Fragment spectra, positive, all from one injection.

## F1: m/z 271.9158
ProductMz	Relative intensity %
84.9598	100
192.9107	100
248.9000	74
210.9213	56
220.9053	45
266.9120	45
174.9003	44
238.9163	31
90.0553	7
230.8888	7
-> Likely inorganic or metal-containing ion. Retention time: 1.6 min.

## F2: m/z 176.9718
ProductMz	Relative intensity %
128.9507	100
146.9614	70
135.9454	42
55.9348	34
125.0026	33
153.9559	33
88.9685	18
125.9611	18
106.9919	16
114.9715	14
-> Likely inorganic or metal-containing ion. Retention time: 1.7 min.

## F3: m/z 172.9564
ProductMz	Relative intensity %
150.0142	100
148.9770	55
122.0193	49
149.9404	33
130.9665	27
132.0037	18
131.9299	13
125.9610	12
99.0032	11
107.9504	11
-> Likely inorganic or metal-containing ion. A better scan would help confirm this. Retention time: 1.7 min.

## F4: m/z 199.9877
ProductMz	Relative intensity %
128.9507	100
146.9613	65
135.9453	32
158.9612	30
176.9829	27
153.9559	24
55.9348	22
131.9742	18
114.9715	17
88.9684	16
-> Likely inorganic or metal-containing ion. Retention time: 1.7 min.

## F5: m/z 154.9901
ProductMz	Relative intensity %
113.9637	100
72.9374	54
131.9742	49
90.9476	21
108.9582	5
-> Likely inorganic or metal-containing ion. Retention time: 1.7 min.

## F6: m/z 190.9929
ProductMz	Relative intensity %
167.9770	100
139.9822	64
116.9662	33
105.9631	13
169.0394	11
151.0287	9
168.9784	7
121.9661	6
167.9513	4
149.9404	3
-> Likely inorganic or metal-containing ion. Retention time: 1.7 min.

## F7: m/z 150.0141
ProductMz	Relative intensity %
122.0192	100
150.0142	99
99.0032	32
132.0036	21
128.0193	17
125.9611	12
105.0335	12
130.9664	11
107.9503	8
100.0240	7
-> Mass differences fit H2O to 132.0036, CO to 122.0192. Retention time: 1.8 min.

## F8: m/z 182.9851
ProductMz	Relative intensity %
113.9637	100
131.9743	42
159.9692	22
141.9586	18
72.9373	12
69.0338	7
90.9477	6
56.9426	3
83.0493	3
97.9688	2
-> Likely inorganic or metal-containing ion. Retention time: 1.8 min.

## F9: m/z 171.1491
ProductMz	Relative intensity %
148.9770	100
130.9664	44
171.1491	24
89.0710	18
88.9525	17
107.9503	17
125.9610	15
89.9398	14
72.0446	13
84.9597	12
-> Ion formula probably C9H19N2O+. Much of the strong signal is not assigned to this ion. Retention time: 1.8 min.

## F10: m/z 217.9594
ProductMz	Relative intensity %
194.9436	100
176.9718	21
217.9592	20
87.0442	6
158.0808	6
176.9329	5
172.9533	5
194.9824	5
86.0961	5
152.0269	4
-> Likely inorganic or metal-containing ion. Retention time: 1.9 min.

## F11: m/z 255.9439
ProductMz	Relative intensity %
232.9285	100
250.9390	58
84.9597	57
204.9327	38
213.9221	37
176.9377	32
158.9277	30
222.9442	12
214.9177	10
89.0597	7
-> Likely inorganic or metal-containing ion. Retention time: 1.9 min.

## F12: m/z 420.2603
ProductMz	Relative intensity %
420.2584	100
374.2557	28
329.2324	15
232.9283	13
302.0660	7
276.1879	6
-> Ion formula probably C21H34N5O4+. Retention time: 1.9 min.
Fragment ions: 329.2324: C19H29N4O+ (loss of C2H5NO3) | 374.2557: C20H32N5O2+ (loss of CH2O2) | 420.2584: precursor

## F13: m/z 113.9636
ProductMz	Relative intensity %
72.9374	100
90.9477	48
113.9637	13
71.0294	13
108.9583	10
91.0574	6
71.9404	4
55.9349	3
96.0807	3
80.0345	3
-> Probably not a sample metabolite as such: iron adduct ion, FeC2H4NO+. Retention time: 1.9 min.

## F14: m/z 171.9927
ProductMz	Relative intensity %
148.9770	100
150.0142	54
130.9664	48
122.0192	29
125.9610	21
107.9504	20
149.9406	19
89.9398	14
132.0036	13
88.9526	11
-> Likely inorganic or metal-containing ion. Retention time: 1.9 min.

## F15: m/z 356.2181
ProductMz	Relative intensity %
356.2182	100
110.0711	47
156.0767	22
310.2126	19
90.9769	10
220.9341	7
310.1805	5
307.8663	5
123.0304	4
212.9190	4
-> C17H30N3O5+; most likely C17H29N3O5 as [M+H]+. No structure assigned. Class: Carboxylic acids and derivatives. A better scan would help confirm this. Retention time: 1.9 min.
Fragment ions: 110.0711: C5H8N3+ | 156.0767: C6H10N3O2+ | 310.2126: C16H28N3O3+ (loss of CH2O2) | 356.2182: precursor

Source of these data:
Organism or sample type: Mus musculus
Instrument: Q Exactive
Preparation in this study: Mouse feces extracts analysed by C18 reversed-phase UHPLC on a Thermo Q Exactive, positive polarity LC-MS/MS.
Sample: medium: high-fat diet; genotype: wild type; material: feces
Title: SEED - Fpr1
Tags: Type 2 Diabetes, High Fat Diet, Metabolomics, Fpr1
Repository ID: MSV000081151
